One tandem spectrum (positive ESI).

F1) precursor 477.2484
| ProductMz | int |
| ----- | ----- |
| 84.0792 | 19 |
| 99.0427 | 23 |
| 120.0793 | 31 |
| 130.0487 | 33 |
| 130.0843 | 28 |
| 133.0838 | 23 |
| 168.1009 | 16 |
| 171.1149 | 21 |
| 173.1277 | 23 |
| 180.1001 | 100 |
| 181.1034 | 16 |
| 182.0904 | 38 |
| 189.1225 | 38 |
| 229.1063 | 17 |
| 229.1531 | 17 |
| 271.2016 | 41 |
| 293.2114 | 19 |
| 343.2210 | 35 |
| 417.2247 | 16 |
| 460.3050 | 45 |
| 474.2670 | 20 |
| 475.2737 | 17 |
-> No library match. No formula scored well. Losses from the precursor: C2H4O2 to 417.2247. By mass alone: 171.1149 C13H15+, 130.0487 C5H8NO3+, 120.0793 C8H10N+, 84.0792 C5H10N+. Possible markers: 120.0793 (phenylalanine immonium), 84.0792 (lysine or pipecolate immonium). Eluted at 3.4 min.

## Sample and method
Organism or sample type: Homo sapiens
Instrument: maXis
Preparation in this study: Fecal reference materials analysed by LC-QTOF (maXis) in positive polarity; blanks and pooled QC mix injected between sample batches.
Material: homogenized human fecal material
Method: positive polarity, maXis Q-TOF
Dataset: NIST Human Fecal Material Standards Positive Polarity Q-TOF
